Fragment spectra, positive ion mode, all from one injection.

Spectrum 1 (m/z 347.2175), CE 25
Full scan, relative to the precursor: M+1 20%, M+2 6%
1) 188.1281 (100) [C9H18NO3+ (C7H13NO3 lost)]
2) 205.0819 (63) [C7H13N2O5+ (C9H18O lost)]
3) 114.0913 (48) [C6H12NO+]
4) 347.2178 (47) [C16H31N2O6+ (precursor)]
5) 142.0862 (25) [C7H12NO2+]
6) 170.1175 (19) [C9H16NO2+ (C7H15NO4 lost)]
7) 72.0809 (18) [C4H10N+]
8) 187.0714 (13) [C7H11N2O4+ (C9H20O2 lost)]
9) 201.1235 (13) [C9H17N2O3+ (C7H14O3 lost)]
10) 187.1079 (12) [C8H15N2O3+ (C8H16O3 lost)]
11) 170.0448 (12) [C7H8NO4+ (C9H23NO2 lost)]
12) 86.0965 (12) [C5H12N+]
13) 187.1443 (11) [C9H19N2O2+ (C7H12O4 lost)]
14) 88.0395 (10) [C3H6NO2+]
15) 90.0551 (10) [C3H8NO2+]
16) 257.1130 (10)
17) 128.1071 (10) [C7H14NO+]
18) 202.0777 (8)
19) 206.0854 (8)
20) 287.1973 (8) [C14H27N2O4+ (C2H4O2 lost)]
21) 115.0948 (6)
22) 203.0813 (6)
23) 189.1318 (6)
24) 159.0766 (6) [C6H11N2O3+ (C10H20O3 lost)]
25) 102.0551 (6) [C4H8NO2+]
26) 124.0394 (6) [C6H6NO2+]
27) 145.0607 (6) [C5H9N2O3+]
28) 150.9321 (5)
Which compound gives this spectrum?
Best ion formula, uncertain: C16H31N2O6+. Confidence 0.75. tR 11.4 min.

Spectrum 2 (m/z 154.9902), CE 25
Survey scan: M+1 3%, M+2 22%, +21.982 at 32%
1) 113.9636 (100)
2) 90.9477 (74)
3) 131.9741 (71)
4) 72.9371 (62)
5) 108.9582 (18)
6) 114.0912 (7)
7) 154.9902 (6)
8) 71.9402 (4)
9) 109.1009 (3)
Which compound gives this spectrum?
Likely inorganic or metal-containing ion. Confidence 0.80. tR 11.5 min.

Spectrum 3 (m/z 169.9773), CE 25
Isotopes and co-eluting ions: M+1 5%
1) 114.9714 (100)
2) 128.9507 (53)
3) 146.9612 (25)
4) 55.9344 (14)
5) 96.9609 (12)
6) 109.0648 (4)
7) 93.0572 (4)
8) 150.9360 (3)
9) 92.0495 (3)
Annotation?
Likely inorganic or metal-containing ion. Confidence 0.80. tR 11.5 min.

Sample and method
Organism or sample type: Homo sapiens
Instrument: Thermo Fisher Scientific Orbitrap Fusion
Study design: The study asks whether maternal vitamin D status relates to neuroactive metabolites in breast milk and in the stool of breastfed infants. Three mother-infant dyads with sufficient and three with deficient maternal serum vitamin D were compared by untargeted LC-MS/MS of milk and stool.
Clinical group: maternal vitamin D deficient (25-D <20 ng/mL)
Material: infant stool
Extract: methanol
Sample metadata: sample source: Infant Stool MS Ionization; chromatography: Reversed phase; Phenomenex Luna C18 (100 mm x 1 mm, 3-micron, 100 angstrom Pore)
Project: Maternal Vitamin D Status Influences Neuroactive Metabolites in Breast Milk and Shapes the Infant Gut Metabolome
